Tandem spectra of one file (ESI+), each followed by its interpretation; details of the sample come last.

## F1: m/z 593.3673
109.102: 3, 113.059: 4, 121.102: 3, 123.082: 5, 133.101: 3, 145.102: 3,
147.117: 5 C11H15+, 157.102: 9 C12H13+, 159.117: 6 C12H15+, 175.112: 4, 253.196: 35 C19H25+, 254.200: 7,
271.207: 100 C19H27O+, 272.210: 20, 355.265: 14 C24H35O2+, 395.297: 5 C27H39O2+, 413.306: 41 C27H41O3+, 414.311: 9,
431.319: 24 C27H43O4+, 432.321: 6
Result: [M+H]+ of C33H52O9; a weak lead is CC1C2C(CC3C4CC=C5CC(O)CCC5(C)C4CCC32C)OC12CCC(C)(COC1OC(CO)C(O)C(O)C1O)O2 or something close to it. Confidence 0.50. Eluted at 251 s.

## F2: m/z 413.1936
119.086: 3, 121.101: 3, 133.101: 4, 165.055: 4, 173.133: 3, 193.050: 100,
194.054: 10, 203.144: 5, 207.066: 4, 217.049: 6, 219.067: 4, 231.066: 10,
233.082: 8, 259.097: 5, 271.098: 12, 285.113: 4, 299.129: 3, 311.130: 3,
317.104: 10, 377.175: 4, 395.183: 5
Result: Ranked ion formulas (unconfirmed): C24H29O6+ (score 0.62, explains 90%); C22H30NaO6+ (score 0.19, explains 94%). Assuming C24H29O6+: main product ions: 377.175 C24H25O4+, 317.104 C17H17O6+, 285.113 C17H17O4+, 271.098 C16H15O4+, 259.097 C15H15O4+, 233.082 C13H13O4+, 231.066 C13H11O4+, 219.067 C12H11O4+, 217.049 C12H9O4+, 203.144 C14H19O+, 193.050 C10H9O4+, 165.055 C9H9O3+. Eluted at 223 s.

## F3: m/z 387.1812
81.071: 6 C6H9+, 83.053: 6, 93.074: 6, 101.064: 8, 105.070: 13 C8H9+, 109.067: 18,
111.044: 8 C6H7O2+, 115.074: 6, 119.085: 10 C9H11+, 121.102: 6 C9H13+, 122.113: 6, 123.041: 12,
123.082: 24, 125.060: 7 C7H9O2+, 132.078: 8, 133.103: 9 C10H13+, 135.079: 9, 137.093: 19,
149.058: 15, 149.097: 8 C10H13O+, 149.133: 7 C11H17+, 151.042: 7, 163.080: 6, 163.115: 11,
165.090: 6 C10H13O2+, 169.086: 9 C9H13O3+, 175.113: 7 C12H15O+, 177.055: 13 C10H9O3+, 179.030: 11, 207.065: 100 C11H11O4+,
208.071: 9, 210.006: 8, 237.113: 7 C13H17O4+, 255.120: 17, 371.096: 10, 387.182: 10 precursor
Result: Ion formula probably C22H27O6+. Confidence 0.81. Eluted at 258 s.

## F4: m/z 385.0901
97.066: 3, 111.044: 4, 123.044: 7, 123.079: 10, 149.092: 3, 163.041: 11,
164.108: 14, 165.111: 4, 183.062: 5 C7H12NaO4+, 187.041: 4, 193.121: 3, 205.059: 4,
226.124: 3, 255.124: 9, 257.082: 3, 294.051: 30, 295.056: 7, 321.117: 5,
322.041: 5, 325.070: 100 C16H14NaO6+ (loss of C2H4O2), 326.072: 24, 353.063: 5 C17H14NaO7+ (loss of CH4O), 385.090: 91 precursor
Result: Likely methyl asterrate, COC(=O)c1cc(O)cc(OC)c1Oc1cc(C)cc(O)c1C(=O)OC (C18H18O8, [M+Na]+). Confidence 0.83. Eluted at 243 s.
Possible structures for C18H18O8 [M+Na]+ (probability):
  0.83 methyl asterrate, COC(=O)c1cc(O)cc(OC)c1Oc1cc(C)cc(O)c1C(=O)OC
  0.17 none of these

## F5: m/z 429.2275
85.067: 8, 97.067: 16, 107.089: 8, 109.065: 7 C7H9O+, 109.102: 9 C8H13+, 113.060: 7 C6H9O2+,
121.099: 7, 123.082: 13, 123.117: 9 C9H15+, 125.063: 6, 135.081: 7 C9H11O+, 137.097: 9 C9H13O+,
145.102: 9 C11H13+, 149.058: 6, 157.097: 8, 161.135: 8, 173.133: 7 C13H17+, 177.055: 21 C10H9O3+,
177.128: 7 C12H17O+, 189.092: 7 C12H13O2+, 207.066: 100 C11H11O4+, 208.069: 15, 223.093: 6, 231.177: 6,
233.084: 8, 247.099: 7 C14H15O4+, 253.195: 14 C19H25+, 259.095: 8 C15H15O4+, 269.188: 19, 270.196: 7,
271.206: 25 C19H27O+, 273.111: 13 C16H17O4+, 329.141: 22 C19H21O5+, 347.153: 11 C19H23O6+ (loss of C6H10), 411.293: 7, 429.230: 14 precursor
Result: Ion formula probably C25H33O6+. Confidence 0.65. Eluted at 302 s.

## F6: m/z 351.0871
119.087: 12, 121.029: 6 C7H5O2+, 123.081: 7, 149.023: 7 C8H5O3+, 151.039: 10 C8H7O3+, 193.012: 10,
209.044: 26 C10H9O5+, 215.039: 6, 219.079: 7, 231.077: 11, 235.025: 12 C11H7O6+, 249.096: 7,
257.134: 7, 259.077: 27 C18H11O2+ (loss of C2H4O4), 261.083: 7, 263.071: 28 C17H11O3+ (loss of C3H4O3), 271.076: 21 C19H11O2+ (loss of CH4O4), 272.068: 20,
277.086: 22 C18H13O3+ (loss of C2H2O3), 279.064: 9 C17H11O4+ (loss of C3H4O2), 287.073: 58 C19H11O3+ (loss of CH2O2 + H2O), 288.078: 11, 289.084: 12, 291.065: 75 C18H11O4+ (loss of C2H4O2),
293.140: 9, 303.139: 9, 305.081: 39 C19H13O4+ (loss of CH2O2), 306.085: 20, 307.062: 38 C18H11O5+ (loss of C2H4O), 308.064: 9,
315.066: 89 C20H11O4+ (loss of 2 H2O), 316.067: 32, 317.070: 6, 333.077: 100 C20H13O5+ (loss of H2O), 334.077: 21, 351.088: 7 precursor
Result: Ion formula C20H15O6+; adduct and structure open. A better scan would help confirm this. Confidence 0.92. Eluted at 224 s.

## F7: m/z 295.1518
135.045: 25 C8H7O2+, 137.059: 5, 149.060: 15 C9H9O2+, 153.071: 5 C12H9+, 161.060: 10 C10H9O2+, 163.075: 5 C10H11O2+,
165.056: 6 C9H9O3+, 174.067: 10, 175.076: 22 C11H11O2+, 177.055: 100 C10H9O3+, 178.059: 10, 179.034: 8 C9H7O4+,
179.071: 14 C10H11O3+, 188.083: 8, 189.056: 16, 189.091: 10 C12H13O2+, 190.062: 10, 191.035: 60,
191.070: 9 C11H11O3+, 192.039: 7, 193.050: 6 C10H9O4+, 198.069: 5, 203.070: 8, 203.107: 33 C13H15O2+ (loss of C3H8O3),
205.051: 17, 206.057: 7, 207.066: 37 C11H11O4+ (loss of C5H12O), 213.090: 18 C14H13O2+ (loss of C2H10O3), 219.066: 20, 231.103: 32 C14H15O3+ (loss of C2H8O2),
232.106: 5, 233.081: 21 C13H13O4+ (loss of C3H10O), 235.061: 45, 236.065: 6, 241.088: 12, 259.097: 16
Result: Ion formula probably C16H23O5+. A better scan would help confirm this. Confidence 0.61. Eluted at 214 s.

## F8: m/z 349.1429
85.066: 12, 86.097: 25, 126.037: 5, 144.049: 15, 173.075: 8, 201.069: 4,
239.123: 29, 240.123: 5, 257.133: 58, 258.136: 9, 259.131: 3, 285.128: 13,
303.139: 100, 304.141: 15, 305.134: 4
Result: Neutral losses: CH2O2 to 303.139, CH2O2 + H2O to 285.128. Ranked ion formulas (unconfirmed): C14H25N2O6S+ (score 0.60, explains 89%). Top candidate: [M+H]+ of C14H24N2O6S. Assuming C14H25N2O6S+: fragment formulas: 303.139 C13H23N2O4S+, 285.128 C13H21N2O3S+, 257.133 C12H21N2O2S+, 201.069 C8H13N2O2S+, 173.075 C7H13N2OS+, 144.049 C6H10NOS+, 126.037 C6H8NS+, 86.097 C5H12N+, 85.066 C5H9O+. Eluted at 215 s.

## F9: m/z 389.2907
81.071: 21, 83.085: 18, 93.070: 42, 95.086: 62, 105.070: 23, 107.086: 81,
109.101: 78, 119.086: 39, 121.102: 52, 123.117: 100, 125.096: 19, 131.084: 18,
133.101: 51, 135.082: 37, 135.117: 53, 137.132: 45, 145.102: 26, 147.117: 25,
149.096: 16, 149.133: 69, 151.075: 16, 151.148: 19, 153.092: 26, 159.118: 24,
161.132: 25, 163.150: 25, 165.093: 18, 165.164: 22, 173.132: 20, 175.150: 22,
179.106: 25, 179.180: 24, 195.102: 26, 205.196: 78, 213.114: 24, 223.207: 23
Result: Ranked ion formulas (unconfirmed): C21H41O6+ (score 0.51, explains 93%); C22H37N4O2+ (score 0.14, explains 96%). Top candidate: [M+H]+ of C21H40O6. Assuming C21H41O6+: peaks explained: 223.207 C15H27O+, 213.114 C11H17O4+, 205.196 C15H25+, 195.102 C11H15O3+, 179.180 C13H23+, 173.132 C13H17+, 165.164 C12H21+, 165.093 C10H13O2+, 161.132 C12H17+, 159.118 C12H15+, 153.092 C9H13O2+, 151.148 C11H19+, 151.075 C9H11O2+, 149.133 C11H17+, 149.096 C10H13O+, 147.117 C11H15+, 145.102 C11H13+, 137.132 C10H17+, 135.117 C10H15+, 135.082 C9H11O+, 133.101 C10H13+, 125.096 C8H13O+, 123.117 C9H15+, 121.102 C9H13+, 119.086 C9H11+, 109.101 C8H13+, 107.086 C8H11+, 105.070 C8H9+, 95.086 C7H11+, 93.070 C7H9+, 83.085 C6H11+, 81.071 C6H9+. Eluted at 230 s.

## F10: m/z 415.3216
95.085: 11 C7H11+, 97.066: 16 C6H9O+, 105.069: 13, 107.086: 12 C8H11+, 109.063: 10, 109.102: 16 C8H13+,
113.061: 11 C6H9O2+, 121.102: 23 C9H13+, 123.044: 23, 123.081: 16, 133.102: 27 C10H13+, 135.084: 10,
135.118: 9 C10H15+, 145.101: 26 C11H13+, 147.119: 22, 149.097: 9 C10H13O+, 151.112: 8 C10H15O+, 157.103: 37 C12H13+,
159.117: 45 C12H15+, 163.039: 18 C9H7O3+, 163.113: 10 C11H15O+, 171.116: 9 C13H15+, 175.111: 16 C12H15O+, 175.149: 10 C13H19+,
177.090: 14, 188.055: 10, 191.178: 8 C14H23+, 193.049: 16, 197.134: 10 C15H17+, 223.098: 12,
253.105: 12, 253.195: 100 C19H25+, 254.198: 19, 255.120: 8, 271.207: 46 C19H27O+, 272.209: 18
Result: Tentatively diosgenin, CC1CCC2(OC1)OC1CC3C4CC=C5CC(O)CCC5(C)C4CCC3(C)C1C2C (C27H42O3, [M+H]+). Confidence 0.68. Eluted at 290 s.
Possible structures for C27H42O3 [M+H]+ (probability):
  0.68 diosgenin, CC1CCC2(OC1)OC1CC3C4CC=C5CC(O)CCC5(C)C4CCC3(C)C1C2C
  0.08 Pseudodiosgenin, CC1=C(CCC(C)CO)OC2CC3C4CC=C5CC(O)CCC5(C)C4CCC3(C)C12
  0.05 CC1CCC2(OC1)OC1CC3C4CC=C5CC(O)CCC5(C)C4CCC3C1(C)C2C
  0.19 none of these

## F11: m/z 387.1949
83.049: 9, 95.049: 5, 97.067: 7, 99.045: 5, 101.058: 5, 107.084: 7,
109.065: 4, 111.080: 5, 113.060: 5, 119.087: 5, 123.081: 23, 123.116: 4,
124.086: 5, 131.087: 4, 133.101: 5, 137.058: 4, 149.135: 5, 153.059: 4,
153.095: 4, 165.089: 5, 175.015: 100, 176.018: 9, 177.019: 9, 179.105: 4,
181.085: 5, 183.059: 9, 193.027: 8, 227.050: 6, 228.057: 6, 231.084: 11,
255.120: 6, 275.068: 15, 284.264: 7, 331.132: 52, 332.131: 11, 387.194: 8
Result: Neutral losses: C4H8 to 331.132. Ranked ion formulas (unconfirmed): C18H31N2O5S+ (score 0.15, explains 83%). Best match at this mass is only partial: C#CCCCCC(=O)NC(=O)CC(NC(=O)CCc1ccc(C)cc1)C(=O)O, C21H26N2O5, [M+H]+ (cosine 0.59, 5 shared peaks). Eluted at 271 s.

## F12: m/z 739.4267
85.029: 22 C4H5O2+, 95.049: 7 C6H7O+, 121.104: 7, 123.043: 13, 127.039: 9 C6H7O3+, 129.055: 46 C6H9O3+,
137.058: 11, 139.077: 8 C8H11O2+, 147.065: 45 C6H11O4+, 147.117: 11 C11H15+, 157.101: 14 C12H13+, 173.130: 11,
183.063: 7, 193.082: 7, 209.081: 8 C11H13O4+, 211.092: 18, 237.112: 8 C13H17O4+, 251.127: 7 C14H19O4+,
253.196: 100 C19H25+, 254.200: 10, 255.121: 8, 271.208: 19 C19H27O+, 279.087: 29 C14H15O6+, 296.113: 13,
318.095: 15, 381.194: 7 C20H29O7+, 411.271: 27, 441.214: 10 C22H33O9+, 442.216: 8, 443.220: 18,
579.315: 23 C31H47O10+, 663.377: 10 C36H55O11+ (loss of C3H8O2), 721.418: 53 C39H61O12+ (loss of H2O), 722.410: 9, 723.434: 8, 739.427: 19 precursor
Result: [M+H]+ of C39H62O13; a weak lead is CC1OC(OC2C(OC3CCC4(C)C(=CCC5C4CCC4(C)C5CC5OC6(CCC(CO)CO6)C(C)C54)C3)OC(CO)C(O)C2O)C(O)C(O)C1O or something close to it. Confidence 0.51. Eluted at 230 s.
Possible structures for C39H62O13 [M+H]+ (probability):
  0.07 CC1OC(OC2C(OC3CCC4(C)C(=CCC5C4CCC4(C)C5CC5OC6(CCC(CO)CO6)C(C)C54)C3)OC(CO)C(O)C2O)C(O)C(O)C1O
  0.04 CC1OC(OC2C(OC3CCC4(C)C(=CCC5C4CCC4(C)C5CC5OC6(CCC(C)(CO)O6)C(C)C54)C3)OC(CO)C(O)C2O)C(O)C(O)C1O
  0.03 CC1OC(OC2C(OC3CCC4(C)C(=CCC5C4CCC4(C)C5CC5OC6(CCC(C)(O)CO6)C(C)C54)C3)OC(CO)C(O)C2O)C(O)C(O)C1O
  0.86 none of these

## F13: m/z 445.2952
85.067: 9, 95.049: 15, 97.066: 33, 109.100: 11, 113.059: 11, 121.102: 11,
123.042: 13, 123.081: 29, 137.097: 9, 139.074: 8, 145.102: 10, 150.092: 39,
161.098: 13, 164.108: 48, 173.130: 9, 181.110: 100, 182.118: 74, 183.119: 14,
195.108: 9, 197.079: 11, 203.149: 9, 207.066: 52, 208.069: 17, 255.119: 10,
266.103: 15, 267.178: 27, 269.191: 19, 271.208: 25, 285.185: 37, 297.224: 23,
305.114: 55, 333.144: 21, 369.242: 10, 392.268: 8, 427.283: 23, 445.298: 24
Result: Ion formula probably C27H41O5+. Some main peaks are unassigned, so the spectrum may be mixed. Eluted at 243 s.

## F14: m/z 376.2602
125.071: 2 C6H9N2O+, 126.056: 3 C6H8NO2+, 191.119: 1, 208.144: 4 C11H18N3O+, 209.129: 17 C11H17N2O2+, 210.127: 3,
218.130: 6 C12H16N3O+, 219.113: 2 C12H15N2O2+, 274.191: 2 C16H24N3O+, 275.177: 12 C16H23N2O2+ from *c1cc(NC(=O)C(C)(C)C)cc(NC(=O)C(C)(C)C)c1, 276.179: 3, 292.203: 28 C16H26N3O2+ from *Nc1cc(NC(=O)C(C)(C)C)cc(NC(=O)C(C)(C)C)c1,
293.189: 16, 294.192: 3, 302.187: 32 C17H24N3O2+ (loss of C4H10O), 303.190: 6, 358.250: 2 C21H32N3O2+ (loss of H2O), 376.260: 100 precursor
Result: Likely CC(C)(C)C(=O)Nc1cc(NC(=O)C(C)(C)C)cc(NC(=O)C(C)(C)C)c1 (C21H33N3O3, [M+H]+). Confidence 0.71. Eluted at 267 s.
Possible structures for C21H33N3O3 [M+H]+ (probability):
  0.71 CC(C)(C)C(=O)Nc1cc(NC(=O)C(C)(C)C)cc(NC(=O)C(C)(C)C)c1
  0.29 none of these

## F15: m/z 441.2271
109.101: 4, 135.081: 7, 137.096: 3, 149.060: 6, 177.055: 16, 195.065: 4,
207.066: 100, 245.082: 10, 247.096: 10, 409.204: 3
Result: Ranked ion formulas (unconfirmed): C26H33O6+ (score 0.47, explains 97%). Eluted at 253 s.

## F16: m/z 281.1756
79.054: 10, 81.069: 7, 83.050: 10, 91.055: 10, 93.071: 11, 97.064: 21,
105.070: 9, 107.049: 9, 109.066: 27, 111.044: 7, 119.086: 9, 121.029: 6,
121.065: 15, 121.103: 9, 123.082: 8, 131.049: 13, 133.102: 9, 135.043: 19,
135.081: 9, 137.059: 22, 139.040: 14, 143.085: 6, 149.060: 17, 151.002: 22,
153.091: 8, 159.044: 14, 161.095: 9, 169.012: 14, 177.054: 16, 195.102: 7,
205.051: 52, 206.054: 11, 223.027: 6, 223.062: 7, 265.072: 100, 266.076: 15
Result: Ion C16H25O4+, likely [M+H]+ of C16H24O4; structure open. Some main peaks are unassigned, so the spectrum may be mixed. Eluted at 221 s.

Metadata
Listed for the study as a whole: Acremonium antarcticum, Acremonium blochii, Acremonium furcatum, Acremonium persicinum
Instrument: impact HD
Preparation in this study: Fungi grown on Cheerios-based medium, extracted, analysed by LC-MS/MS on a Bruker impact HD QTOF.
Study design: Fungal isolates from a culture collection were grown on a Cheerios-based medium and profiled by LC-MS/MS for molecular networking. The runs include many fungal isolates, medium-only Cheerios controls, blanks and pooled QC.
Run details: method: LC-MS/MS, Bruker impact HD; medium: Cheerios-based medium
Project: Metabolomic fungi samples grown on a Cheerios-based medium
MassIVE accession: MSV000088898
